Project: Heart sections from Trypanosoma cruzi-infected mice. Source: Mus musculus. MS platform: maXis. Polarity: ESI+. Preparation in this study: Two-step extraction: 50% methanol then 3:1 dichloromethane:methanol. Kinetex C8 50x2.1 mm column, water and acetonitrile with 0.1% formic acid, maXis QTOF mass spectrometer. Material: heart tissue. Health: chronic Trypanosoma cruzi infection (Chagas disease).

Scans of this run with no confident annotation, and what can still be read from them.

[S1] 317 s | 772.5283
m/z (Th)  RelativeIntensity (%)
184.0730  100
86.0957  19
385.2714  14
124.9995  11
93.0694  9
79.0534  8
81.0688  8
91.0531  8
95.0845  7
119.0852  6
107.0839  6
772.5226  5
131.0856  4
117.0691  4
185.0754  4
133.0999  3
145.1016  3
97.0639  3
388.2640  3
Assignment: Ion formula probably C45H75NO7P+. Another ion of the same compound would help confirm this.

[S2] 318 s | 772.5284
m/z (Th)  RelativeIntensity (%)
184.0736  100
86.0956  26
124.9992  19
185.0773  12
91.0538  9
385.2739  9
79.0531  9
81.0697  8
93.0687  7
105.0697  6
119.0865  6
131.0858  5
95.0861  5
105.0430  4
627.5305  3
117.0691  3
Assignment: Ion formula probably C45H75NO7P+. Another ion of the same compound would help confirm this.

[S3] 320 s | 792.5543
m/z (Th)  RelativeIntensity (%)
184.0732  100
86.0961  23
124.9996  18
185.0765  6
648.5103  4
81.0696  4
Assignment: Composition C45H79NO8P+; not identified further. Class: Glycerophospholipids. This scan alone may not settle the call.

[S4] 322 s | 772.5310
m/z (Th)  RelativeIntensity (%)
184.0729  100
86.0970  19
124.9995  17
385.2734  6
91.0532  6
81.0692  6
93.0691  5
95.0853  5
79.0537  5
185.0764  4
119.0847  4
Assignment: Fragments with one fitting formula: 95.0853 C7H11+, 86.0970 C5H12N+, 81.0692 C6H9+.

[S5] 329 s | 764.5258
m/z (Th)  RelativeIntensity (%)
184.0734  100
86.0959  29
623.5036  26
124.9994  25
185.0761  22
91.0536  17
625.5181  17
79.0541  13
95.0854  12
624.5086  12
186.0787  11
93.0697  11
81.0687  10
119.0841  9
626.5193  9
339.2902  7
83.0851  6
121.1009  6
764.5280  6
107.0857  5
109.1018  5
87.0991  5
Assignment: Precursor loses C2H8NO4P to 623.5036. Ion formula probably C41H76NNaO8P+. Class: Glycerophospholipids. Another ion of the same compound would help confirm this.

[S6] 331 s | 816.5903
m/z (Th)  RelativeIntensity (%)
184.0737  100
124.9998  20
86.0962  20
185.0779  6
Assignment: Ion formula probably C46H84NNaO7P+. Class: Glycerophospholipids.

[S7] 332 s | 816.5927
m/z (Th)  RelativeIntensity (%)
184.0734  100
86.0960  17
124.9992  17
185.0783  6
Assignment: Ion formula probably C46H84NNaO7P+. Class: Glycerophospholipids.

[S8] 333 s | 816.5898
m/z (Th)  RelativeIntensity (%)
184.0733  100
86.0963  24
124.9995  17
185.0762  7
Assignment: Ion formula probably C46H84NNaO7P+. Class: Glycerophospholipids.

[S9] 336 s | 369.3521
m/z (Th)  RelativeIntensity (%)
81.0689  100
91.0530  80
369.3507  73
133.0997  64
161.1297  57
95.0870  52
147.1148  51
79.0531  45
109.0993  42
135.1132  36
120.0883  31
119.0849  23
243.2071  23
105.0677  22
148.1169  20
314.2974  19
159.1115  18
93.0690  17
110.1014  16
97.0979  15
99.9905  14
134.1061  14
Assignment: Composition C27H45+; not identified further.

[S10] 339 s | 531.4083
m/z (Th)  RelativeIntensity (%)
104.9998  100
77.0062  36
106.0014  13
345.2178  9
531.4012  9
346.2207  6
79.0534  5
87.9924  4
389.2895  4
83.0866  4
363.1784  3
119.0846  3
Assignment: Tentatively CCCCCCCCCCCCOC(=O)CCSCCC(=O)OCCCCCCC(O)CCCCC or a related isomer (C30H58O5S, [M+H]+). This scan alone may not settle the call.
Ranked candidates for C30H58O5S [M+H]+: Didodecyl 3,3'-sulphinylbispropionate, CCCCCCCCCCCCOC(=O)CC[S+]([O-])CCC(=O)OCCCCCCCCCCCC (24%); CCCCCCCCCCCCOC(=O)CCSCCC(=O)OCCCCCCC(O)CCCCC (3%); none of these (73%)

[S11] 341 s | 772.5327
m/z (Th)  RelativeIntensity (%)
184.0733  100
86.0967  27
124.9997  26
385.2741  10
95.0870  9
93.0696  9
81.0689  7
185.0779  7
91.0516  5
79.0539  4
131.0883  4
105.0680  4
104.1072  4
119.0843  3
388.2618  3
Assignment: Fragments with one fitting formula: 93.0696 C7H9+, 86.0967 C5H12N+.

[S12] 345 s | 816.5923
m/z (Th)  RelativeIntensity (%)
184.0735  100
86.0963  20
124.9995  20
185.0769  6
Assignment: Ion formula probably C46H84NNaO7P+. Class: Glycerophospholipids.

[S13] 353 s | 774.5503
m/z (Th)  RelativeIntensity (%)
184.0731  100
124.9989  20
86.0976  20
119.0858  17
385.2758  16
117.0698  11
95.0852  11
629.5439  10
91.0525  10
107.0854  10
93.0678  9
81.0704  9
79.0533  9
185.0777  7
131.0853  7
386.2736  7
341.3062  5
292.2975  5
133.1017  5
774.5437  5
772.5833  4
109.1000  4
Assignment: Likely formula C45H76NO7P ([M+H]+, ion C45H77NO7P+). Class: Glycerophospholipids.

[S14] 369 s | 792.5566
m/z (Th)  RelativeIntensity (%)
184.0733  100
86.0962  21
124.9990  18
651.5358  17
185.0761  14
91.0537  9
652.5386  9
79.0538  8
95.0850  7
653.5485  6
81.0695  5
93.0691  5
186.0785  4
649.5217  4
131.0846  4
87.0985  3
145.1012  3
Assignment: Precursor loses C2H8NO4P to 651.5358. Composition C45H79NO8P+; not identified further. Class: Glycerophospholipids. This scan alone may not settle the call.

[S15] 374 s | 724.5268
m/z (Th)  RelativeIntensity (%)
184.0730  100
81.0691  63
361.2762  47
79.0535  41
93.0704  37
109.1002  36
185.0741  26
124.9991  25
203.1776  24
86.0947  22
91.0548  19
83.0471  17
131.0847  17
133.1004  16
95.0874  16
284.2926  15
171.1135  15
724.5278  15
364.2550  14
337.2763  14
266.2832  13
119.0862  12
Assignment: Ion formula probably C41H75NO7P+. Class: Glycerophospholipids.

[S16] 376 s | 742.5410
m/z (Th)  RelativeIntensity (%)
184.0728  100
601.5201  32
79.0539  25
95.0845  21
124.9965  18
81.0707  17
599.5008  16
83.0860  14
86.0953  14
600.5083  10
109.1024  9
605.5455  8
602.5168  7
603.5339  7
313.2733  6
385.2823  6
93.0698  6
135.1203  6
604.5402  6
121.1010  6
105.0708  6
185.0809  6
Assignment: Precursor loses C2H8NO4P to 601.5201. Ion formula probably C41H77NO8P+. Class: Glycerophospholipids.

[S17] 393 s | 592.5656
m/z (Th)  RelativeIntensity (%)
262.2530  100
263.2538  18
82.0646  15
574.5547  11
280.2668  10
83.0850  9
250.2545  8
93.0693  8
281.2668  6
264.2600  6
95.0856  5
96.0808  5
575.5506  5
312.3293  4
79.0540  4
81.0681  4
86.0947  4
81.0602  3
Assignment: Precursor loses H2O to 574.5547. A weak lead: Cer 38:2;O2, C38H73NO3, [M+H]+.

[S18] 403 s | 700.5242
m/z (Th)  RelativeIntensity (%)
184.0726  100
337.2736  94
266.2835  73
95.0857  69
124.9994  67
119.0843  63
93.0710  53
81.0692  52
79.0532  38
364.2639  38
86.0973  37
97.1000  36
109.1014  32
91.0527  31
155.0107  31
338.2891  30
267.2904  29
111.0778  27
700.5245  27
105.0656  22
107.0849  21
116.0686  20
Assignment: Ion formula probably C39H75NO7P+. Class: Glycerophospholipids.

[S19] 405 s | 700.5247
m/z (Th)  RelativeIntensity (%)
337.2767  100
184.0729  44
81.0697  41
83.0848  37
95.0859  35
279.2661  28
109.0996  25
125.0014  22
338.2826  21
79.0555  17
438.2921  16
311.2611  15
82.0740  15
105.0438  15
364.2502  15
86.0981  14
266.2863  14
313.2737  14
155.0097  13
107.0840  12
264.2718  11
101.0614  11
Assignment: Likely the lipid PE O-34:3 (C39H74NO7P, [M+H]+).

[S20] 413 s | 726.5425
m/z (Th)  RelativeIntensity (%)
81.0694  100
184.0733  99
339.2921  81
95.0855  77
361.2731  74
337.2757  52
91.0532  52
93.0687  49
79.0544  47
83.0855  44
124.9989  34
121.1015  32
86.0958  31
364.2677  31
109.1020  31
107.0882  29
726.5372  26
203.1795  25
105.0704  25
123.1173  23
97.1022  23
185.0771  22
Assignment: Ion formula probably C41H77NO7P+. This scan alone may not settle the call.

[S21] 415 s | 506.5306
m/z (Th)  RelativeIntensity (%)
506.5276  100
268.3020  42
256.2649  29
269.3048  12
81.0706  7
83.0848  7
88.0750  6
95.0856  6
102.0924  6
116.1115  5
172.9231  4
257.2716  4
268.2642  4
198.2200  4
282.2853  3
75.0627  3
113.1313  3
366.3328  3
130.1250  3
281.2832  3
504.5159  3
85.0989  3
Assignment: Ion formula probably C34H68NO+. This scan alone may not settle the call.

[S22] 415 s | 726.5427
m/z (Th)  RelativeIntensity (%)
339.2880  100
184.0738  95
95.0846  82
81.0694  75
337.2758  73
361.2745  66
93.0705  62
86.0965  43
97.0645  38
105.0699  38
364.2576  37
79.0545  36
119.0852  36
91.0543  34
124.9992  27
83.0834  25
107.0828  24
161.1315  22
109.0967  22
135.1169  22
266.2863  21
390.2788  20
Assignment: Ion formula probably C41H77NO7P+. This scan alone may not settle the call.
